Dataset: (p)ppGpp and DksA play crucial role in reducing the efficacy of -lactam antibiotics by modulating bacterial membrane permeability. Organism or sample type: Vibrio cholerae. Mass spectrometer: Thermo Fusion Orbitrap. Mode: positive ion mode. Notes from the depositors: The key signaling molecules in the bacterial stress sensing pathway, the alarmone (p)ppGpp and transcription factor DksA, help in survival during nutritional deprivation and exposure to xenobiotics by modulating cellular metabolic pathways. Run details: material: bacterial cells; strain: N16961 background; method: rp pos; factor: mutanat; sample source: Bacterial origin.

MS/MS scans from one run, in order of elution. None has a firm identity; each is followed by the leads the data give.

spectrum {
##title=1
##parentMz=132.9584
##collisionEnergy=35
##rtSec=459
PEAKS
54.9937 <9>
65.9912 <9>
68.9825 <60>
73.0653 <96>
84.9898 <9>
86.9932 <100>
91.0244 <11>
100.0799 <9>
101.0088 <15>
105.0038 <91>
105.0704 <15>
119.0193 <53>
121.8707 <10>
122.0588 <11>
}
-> No confident match or formula. The spectrum may be mixed.

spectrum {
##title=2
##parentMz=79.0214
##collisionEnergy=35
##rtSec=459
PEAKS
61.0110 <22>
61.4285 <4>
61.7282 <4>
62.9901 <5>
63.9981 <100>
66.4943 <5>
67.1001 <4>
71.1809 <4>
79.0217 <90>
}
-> [M+H]+ of C2H6OS: Dimethyl sulfoxide, C[S+](C)[O-]. Estimated probability 0.91.
Ranked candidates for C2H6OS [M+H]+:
- Dimethyl sulfoxide, C[S+](C)[O-]: 91%
- other: 9%
Peak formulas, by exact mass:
- 61.0110 = C2H5S+ (loss of H2O)
- 62.9901 = CH3OS+ (loss of CH4)
- 79.0217 = C2H7OS+ (precursor)

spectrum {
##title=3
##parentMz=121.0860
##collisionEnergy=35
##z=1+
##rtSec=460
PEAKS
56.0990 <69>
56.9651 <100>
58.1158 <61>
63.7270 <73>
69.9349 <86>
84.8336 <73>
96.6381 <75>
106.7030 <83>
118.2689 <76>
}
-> Tentative composition C5H13O3+. This scan alone may not settle the call. Some main peaks are unassigned, so the spectrum may be mixed.

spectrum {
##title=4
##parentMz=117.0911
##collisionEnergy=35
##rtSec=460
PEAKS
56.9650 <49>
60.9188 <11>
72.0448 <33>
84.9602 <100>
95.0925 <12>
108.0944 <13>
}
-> C6H13O2+; most likely C6H12O2 as [M+H]+. No structure assigned. Some main peaks are unassigned, so the spectrum may be mixed. The spectrum may be mixed.

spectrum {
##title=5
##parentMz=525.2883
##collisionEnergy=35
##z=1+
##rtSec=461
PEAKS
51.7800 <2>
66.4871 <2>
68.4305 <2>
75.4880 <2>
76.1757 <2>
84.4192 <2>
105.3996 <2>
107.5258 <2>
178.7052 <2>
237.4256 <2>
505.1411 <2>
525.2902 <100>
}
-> The ion is C22H46NaO12+. This ion alone may not settle the call.

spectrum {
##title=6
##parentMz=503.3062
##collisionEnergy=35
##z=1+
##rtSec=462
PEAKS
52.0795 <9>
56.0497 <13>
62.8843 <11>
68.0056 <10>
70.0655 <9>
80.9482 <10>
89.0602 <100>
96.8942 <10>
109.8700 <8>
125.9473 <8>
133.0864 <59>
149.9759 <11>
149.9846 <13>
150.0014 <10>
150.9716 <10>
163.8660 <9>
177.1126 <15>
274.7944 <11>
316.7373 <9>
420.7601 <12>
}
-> Likely undecaethylene glycol, OCCOCCOCCOCCOCCOCCOCCOCCOCCOCCOCCO (C22H46O12, [M+H]+). Estimated probability 0.74.
Ranked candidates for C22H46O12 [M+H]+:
- undecaethylene glycol, OCCOCCOCCOCCOCCOCCOCCOCCOCCOCCOCCO: 74%
- other: 26%
Peak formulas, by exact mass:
- 89.0602 = C4H9O2+ (piece *CCOCCO)
- 133.0864 = C6H13O3+ (piece *CCOCCOCCO)
- 177.1126 = C8H17O4+ (piece *CCOCCOCCOCCO)

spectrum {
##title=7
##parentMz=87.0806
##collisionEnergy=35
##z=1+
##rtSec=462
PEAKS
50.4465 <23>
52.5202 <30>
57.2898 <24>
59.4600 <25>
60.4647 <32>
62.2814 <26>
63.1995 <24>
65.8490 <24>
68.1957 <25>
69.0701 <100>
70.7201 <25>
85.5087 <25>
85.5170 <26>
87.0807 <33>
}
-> The ion is C5H11O+. This scan alone may not settle the call. Some main peaks are unassigned, so the spectrum may be mixed.

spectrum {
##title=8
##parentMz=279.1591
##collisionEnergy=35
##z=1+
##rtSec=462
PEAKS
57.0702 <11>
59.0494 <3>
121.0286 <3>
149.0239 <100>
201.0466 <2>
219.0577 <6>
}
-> Likely Dibutyl phthalate, CCCCOC(=O)c1ccccc1C(=O)OCCCC or a close isomer (C16H22O4, [M+H]+). Likely class: Benzene and substituted derivatives. Estimated probability 0.82.
Ranked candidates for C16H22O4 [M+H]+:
- Dibutyl phthalate, CCCCOC(=O)c1ccccc1C(=O)OCCCC: 82%
- Diisobutyl phthalate, CC(C)COC(=O)c1ccccc1C(=O)OCC(C)C: 6%
- other: 12%
Peak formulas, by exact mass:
- 57.0702 = C4H9+
- 149.0239 = C8H5O3+
